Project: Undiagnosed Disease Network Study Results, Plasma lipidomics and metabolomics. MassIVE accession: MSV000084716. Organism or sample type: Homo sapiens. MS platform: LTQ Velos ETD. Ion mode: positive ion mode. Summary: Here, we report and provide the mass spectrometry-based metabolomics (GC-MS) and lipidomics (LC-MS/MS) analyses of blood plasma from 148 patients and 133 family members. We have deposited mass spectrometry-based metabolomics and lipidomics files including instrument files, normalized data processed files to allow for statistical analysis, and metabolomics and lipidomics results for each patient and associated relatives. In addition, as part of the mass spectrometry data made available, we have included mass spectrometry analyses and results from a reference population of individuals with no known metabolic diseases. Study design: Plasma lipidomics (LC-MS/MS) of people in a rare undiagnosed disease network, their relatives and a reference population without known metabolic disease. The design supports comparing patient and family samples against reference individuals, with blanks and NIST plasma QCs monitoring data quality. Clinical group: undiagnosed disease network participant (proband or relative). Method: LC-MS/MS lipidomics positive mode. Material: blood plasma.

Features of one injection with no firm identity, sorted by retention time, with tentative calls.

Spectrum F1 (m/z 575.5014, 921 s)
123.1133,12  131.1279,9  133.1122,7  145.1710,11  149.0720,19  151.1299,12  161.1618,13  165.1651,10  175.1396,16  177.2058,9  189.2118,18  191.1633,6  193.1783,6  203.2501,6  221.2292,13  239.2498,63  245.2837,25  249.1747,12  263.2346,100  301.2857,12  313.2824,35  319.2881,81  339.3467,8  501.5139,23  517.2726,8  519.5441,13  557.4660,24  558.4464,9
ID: Tentative composition C37H67O4+. Some main peaks are unassigned, so the spectrum may be mixed.

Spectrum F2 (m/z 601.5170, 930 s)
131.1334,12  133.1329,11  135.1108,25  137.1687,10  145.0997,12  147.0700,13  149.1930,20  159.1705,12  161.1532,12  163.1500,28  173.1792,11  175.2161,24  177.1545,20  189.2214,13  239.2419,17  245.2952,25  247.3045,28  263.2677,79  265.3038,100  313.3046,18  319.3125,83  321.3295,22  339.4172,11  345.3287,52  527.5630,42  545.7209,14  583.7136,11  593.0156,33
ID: Tentative composition C39H69O4+. This scan alone may not settle the call. Some main peaks are unassigned, so the spectrum may be mixed.

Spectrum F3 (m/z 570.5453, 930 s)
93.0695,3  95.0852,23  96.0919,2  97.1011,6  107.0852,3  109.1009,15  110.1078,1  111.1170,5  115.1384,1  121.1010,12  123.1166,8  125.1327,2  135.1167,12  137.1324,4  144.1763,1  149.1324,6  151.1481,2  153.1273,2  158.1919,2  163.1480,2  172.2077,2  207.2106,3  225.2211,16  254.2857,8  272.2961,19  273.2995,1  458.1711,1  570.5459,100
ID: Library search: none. No formula scored well. Small ions: 163.1480 C12H19+, 153.1273 C10H17O+, 151.1481 C11H19+, 149.1324 C11H17+, 137.1324 C10H17+, 135.1167 C10H15+, 125.1327 C9H17+, 123.1166 C9H15+, 121.1010 C9H13+, 111.1170 C8H15+, 109.1009 C8H13+, 107.0852 C8H11+, 97.1011 C7H13+, 95.0852 C7H11+, 93.0695 C7H9+.

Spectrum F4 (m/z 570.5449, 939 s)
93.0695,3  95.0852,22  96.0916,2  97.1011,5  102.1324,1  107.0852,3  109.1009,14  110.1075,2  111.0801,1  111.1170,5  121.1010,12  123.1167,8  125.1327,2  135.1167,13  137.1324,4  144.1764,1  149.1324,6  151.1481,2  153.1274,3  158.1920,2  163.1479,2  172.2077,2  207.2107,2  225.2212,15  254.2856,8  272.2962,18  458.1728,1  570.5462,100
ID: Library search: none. No formula scored well. Small ions: 163.1479 C12H19+, 153.1274 C10H17O+, 151.1481 C11H19+, 149.1324 C11H17+, 137.1324 C10H17+, 135.1167 C10H15+, 125.1327 C9H17+, 123.1167 C9H15+, 121.1010 C9H13+, 111.1170 C8H15+, 109.1009 C8H13+, 107.0852 C8H11+, 97.1011 C7H13+, 95.0852 C7H11+, 93.0695 C7H9+.

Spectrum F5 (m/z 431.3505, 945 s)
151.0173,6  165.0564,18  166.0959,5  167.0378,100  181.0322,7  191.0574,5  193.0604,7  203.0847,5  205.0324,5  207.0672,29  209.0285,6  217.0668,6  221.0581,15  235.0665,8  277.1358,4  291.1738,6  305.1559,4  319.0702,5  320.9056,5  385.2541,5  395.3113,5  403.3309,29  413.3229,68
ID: Composition C28H47O3+; not identified further. This scan alone may not settle the call. Some main peaks are unassigned, so the spectrum may be mixed.

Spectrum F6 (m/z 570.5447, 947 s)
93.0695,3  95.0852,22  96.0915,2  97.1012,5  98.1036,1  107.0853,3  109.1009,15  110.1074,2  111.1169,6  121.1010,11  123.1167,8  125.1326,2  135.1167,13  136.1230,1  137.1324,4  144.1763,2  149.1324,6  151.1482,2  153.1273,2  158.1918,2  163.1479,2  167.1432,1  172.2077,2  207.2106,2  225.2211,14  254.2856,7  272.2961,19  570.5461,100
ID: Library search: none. No formula scored well. Small ions: 163.1479 C12H19+, 153.1273 C10H17O+, 151.1482 C11H19+, 149.1324 C11H17+, 137.1324 C10H17+, 135.1167 C10H15+, 125.1326 C9H17+, 123.1167 C9H15+, 121.1010 C9H13+, 111.1169 C8H15+, 109.1009 C8H13+, 107.0853 C8H11+, 97.1012 C7H13+, 95.0852 C7H11+, 93.0695 C7H9+.

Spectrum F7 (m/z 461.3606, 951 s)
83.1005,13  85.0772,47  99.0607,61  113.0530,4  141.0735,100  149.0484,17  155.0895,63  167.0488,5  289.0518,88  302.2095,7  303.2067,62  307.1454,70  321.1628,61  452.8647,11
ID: Tentative composition C29H49O4+. This scan alone may not settle the call. Some main peaks are unassigned, so the spectrum may be mixed.

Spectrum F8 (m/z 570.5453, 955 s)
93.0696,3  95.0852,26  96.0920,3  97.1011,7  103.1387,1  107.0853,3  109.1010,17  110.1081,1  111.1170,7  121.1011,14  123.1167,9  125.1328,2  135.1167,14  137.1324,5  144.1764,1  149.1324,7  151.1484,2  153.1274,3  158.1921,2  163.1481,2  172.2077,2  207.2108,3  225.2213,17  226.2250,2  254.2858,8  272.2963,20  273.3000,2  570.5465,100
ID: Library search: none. No formula scored well. Small ions: 163.1481 C12H19+, 153.1274 C10H17O+, 151.1484 C11H19+, 149.1324 C11H17+, 137.1324 C10H17+, 135.1167 C10H15+, 125.1328 C9H17+, 123.1167 C9H15+, 121.1011 C9H13+, 111.1170 C8H15+, 109.1010 C8H13+, 107.0853 C8H11+, 97.1011 C7H13+, 95.0852 C7H11+, 93.0696 C7H9+.

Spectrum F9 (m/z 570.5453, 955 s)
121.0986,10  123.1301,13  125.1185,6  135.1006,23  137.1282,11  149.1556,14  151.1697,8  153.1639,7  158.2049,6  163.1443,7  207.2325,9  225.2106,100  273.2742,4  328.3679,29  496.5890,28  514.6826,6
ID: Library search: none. No formula scored well. Small ions: 153.1639 C11H21+, 135.1006 C6H15O3+.

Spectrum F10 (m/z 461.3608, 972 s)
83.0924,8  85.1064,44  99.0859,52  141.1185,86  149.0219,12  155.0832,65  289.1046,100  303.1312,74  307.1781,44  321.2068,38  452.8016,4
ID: Tentative composition C29H49O4+. This scan alone may not settle the call. Some main peaks are unassigned, so the spectrum may be mixed.

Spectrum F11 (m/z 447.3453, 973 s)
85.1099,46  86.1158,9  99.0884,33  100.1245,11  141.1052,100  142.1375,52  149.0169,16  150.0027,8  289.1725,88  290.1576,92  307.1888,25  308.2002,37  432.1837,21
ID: Tentative composition C28H47O4+. This scan alone may not settle the call. Some main peaks are unassigned, so the spectrum may be mixed.

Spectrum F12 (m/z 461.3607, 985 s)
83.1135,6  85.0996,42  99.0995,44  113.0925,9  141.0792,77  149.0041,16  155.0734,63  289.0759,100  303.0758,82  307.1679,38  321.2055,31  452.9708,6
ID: Tentative composition C29H49O4+. This scan alone may not settle the call. Some main peaks are unassigned, so the spectrum may be mixed.

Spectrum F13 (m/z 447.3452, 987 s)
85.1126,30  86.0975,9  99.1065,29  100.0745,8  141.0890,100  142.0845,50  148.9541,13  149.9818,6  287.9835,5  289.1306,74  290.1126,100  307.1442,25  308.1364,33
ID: Tentative composition C28H47O4+. This scan alone may not settle the call. Some main peaks are unassigned, so the spectrum may be mixed.

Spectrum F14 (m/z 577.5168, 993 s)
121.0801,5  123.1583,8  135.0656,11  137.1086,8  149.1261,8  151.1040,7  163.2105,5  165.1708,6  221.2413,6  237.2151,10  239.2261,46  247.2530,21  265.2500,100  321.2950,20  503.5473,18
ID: Tentative composition C37H69O4+. This scan alone may not settle the call.

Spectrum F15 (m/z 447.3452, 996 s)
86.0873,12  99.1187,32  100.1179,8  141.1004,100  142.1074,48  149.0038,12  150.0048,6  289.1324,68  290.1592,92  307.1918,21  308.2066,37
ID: Tentative composition C28H47O4+. This scan alone may not settle the call. Some main peaks are unassigned, so the spectrum may be mixed.
